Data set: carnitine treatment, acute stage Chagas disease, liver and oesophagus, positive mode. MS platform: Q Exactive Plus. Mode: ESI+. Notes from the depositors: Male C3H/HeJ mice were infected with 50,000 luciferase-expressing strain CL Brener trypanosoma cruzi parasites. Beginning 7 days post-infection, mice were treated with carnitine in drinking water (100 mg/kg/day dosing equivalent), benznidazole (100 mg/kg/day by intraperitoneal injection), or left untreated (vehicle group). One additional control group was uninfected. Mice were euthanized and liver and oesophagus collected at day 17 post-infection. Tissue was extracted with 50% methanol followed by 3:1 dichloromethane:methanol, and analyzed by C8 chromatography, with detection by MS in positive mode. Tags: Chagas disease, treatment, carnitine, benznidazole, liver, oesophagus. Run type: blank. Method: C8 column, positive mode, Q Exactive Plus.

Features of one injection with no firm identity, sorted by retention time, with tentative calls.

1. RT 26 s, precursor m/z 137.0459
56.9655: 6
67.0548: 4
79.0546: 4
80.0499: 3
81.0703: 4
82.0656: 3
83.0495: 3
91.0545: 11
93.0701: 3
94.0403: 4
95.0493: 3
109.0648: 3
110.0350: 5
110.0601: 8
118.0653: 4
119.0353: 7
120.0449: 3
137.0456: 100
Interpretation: C5H5N4O+; most likely C5H4N4O as [M+H]+. No structure assigned.

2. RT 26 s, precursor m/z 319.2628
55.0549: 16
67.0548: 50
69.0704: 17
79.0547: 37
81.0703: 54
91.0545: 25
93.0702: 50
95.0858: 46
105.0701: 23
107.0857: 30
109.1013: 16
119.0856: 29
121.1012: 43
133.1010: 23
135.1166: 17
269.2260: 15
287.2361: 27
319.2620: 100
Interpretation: Tentatively the lipid FA 20:3;O methyl ester (C21H36O3, [M+H-H2O]+).
Peak assignments: 55.0549 C4H7+; 67.0548 C5H7+; 69.0704 C5H9+; 79.0547 C6H7+; 81.0703 C6H9+; 91.0545 C7H7+; 93.0702 C7H9+; 95.0858 C7H11+; 105.0701 C8H9+; 107.0857 C8H11+; 109.1013 C8H13+; 119.0856 C9H11+; 121.1012 C9H13+; 133.1010 C10H13+; 135.1166 C10H15+; 269.2260 C20H29+; 319.2620 C21H35O2+ precursor

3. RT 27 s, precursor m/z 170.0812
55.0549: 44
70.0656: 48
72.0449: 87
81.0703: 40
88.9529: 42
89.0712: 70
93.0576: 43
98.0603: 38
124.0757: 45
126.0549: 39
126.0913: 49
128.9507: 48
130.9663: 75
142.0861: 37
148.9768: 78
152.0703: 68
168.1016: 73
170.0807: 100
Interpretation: Ion formula probably C8H12NO3+. A better scan would help confirm this.
Peak assignments: 55.0549 C4H7+; 70.0656 C4H8N+; 72.0449 C3H6NO+; 81.0703 C6H9+; 93.0576 C6H7N+•; 98.0603 C5H8NO+; 124.0757 C7H10NO+; 126.0549 C6H8NO2+; 126.0913 C7H12NO+; 142.0861 C7H12NO2+; 152.0703 C8H10NO2+; 170.0807 C8H12NO3+ precursor
